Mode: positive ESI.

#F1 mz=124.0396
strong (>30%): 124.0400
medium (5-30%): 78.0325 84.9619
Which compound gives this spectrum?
Likely formula C6H5NO2 ([M+H]+, ion C6H6NO2+). Elutes at 0.3 min.

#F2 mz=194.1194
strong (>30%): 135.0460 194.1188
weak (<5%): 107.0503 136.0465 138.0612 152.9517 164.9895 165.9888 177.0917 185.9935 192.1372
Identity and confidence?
Ion formula C11H16NO2+; adduct and structure open. A better scan would help confirm this. Elutes at 0.3 min.

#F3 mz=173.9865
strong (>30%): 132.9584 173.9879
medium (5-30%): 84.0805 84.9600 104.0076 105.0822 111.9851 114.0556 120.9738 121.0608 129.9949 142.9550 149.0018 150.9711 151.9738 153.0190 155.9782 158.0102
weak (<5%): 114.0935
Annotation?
Likely inorganic or metal-containing ion. A better scan would help confirm this. (p = 0.61). Elutes at 0.3 min.

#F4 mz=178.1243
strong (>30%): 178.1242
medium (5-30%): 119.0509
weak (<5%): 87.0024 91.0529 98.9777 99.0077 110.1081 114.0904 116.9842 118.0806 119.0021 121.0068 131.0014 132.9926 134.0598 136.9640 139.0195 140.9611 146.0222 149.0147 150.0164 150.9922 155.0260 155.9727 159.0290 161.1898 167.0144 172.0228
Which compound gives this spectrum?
Ion formula C11H16NO+; adduct and structure open. A better scan would help confirm this. Elutes at 0.3 min.

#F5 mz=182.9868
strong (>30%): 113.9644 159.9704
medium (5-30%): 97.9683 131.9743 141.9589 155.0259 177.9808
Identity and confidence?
Likely inorganic or metal-containing ion. (p = 0.80). Elutes at 0.4 min.

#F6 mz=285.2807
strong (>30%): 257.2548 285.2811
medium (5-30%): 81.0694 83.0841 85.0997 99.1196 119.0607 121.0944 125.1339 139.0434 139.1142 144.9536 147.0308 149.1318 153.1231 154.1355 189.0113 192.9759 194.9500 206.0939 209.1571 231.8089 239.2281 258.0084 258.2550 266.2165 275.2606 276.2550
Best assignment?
Ion formula C18H37O2+; adduct and structure open. A better scan would help confirm this. Elutes at 0.4 min.

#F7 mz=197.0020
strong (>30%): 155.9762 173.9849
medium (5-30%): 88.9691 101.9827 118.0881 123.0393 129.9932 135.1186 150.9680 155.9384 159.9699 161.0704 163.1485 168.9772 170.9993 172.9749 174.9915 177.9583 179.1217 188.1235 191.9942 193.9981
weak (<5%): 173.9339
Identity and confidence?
Likely inorganic or metal-containing ion. (p = 0.80). Elutes at 0.6 min.

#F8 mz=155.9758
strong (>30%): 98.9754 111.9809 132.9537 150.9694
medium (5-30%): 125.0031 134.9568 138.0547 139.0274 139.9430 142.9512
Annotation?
Best ion formula, uncertain: C5H2NO3S+. This ion alone may not settle the call. Some main peaks are unassigned, so the spectrum may be mixed. Elutes at 0.9 min.

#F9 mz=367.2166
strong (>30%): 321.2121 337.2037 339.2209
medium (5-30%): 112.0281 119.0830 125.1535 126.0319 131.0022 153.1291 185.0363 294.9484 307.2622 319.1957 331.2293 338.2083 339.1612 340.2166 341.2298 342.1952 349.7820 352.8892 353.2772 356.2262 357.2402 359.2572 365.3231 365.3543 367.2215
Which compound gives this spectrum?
Precursor loses CO to 339.2209, CH2O to 337.2037, CH2O2 to 321.2121. Fragments with one fitting formula: 153.1291 C10H17O+. Elutes at 0.9 min.

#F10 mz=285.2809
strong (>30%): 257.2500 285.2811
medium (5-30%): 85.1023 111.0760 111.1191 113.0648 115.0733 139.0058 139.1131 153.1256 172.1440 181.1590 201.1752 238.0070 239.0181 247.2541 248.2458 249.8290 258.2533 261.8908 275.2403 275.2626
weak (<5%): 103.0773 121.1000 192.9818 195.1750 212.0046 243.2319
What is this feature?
Fragments: 257.2500 C16H33O2+, 139.1131 C9H15O+, 85.1023 C6H13+. Tentatively ethyl hexadecanoate, CCCCCCCCCCCCCCCC(=O)OCC or a related isomer (C18H36O2, [M+H]+). Class: Fatty Acyls. (p = 0.57). Elutes at 1.1 min.
Possible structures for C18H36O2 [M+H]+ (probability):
  ethyl hexadecanoate, CCCCCCCCCCCCCCCC(=O)OCC (57%)
  something else (43%)

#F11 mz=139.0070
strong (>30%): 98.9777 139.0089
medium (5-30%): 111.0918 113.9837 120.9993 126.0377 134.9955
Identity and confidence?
Probably not a sample metabolite as such: calcium adduct ion, CaC5H7O2+. (p = 0.59). Elutes at 1.1 min.

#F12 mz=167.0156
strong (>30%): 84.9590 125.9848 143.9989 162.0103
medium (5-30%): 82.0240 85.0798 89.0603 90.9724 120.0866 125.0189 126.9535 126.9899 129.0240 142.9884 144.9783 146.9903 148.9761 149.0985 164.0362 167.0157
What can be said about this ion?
Probably not a sample metabolite as such: manganese adduct ion, MnC6H10NO+. (p = 0.63). Elutes at 1.2 min.

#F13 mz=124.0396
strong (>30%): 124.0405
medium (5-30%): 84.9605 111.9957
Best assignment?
Best ion formula, uncertain: C6H6NO2+. A better scan would help confirm this. Elutes at 1.4 min.

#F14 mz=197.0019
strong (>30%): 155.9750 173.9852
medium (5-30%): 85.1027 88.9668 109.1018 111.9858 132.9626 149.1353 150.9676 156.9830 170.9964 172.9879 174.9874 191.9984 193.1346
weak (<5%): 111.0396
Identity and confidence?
Likely inorganic or metal-containing ion. (p = 0.80). Elutes at 1.5 min.

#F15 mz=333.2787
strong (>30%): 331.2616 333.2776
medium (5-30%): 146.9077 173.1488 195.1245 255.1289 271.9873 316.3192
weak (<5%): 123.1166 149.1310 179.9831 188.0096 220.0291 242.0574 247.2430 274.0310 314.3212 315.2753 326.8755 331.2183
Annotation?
Ion formula C20H38NaO2+; adduct and structure open. This ion alone may not settle the call. Elutes at 1.5 min.

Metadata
Mass spectrometer: maXis
Method: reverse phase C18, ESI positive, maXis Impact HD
Run type: blank
Study: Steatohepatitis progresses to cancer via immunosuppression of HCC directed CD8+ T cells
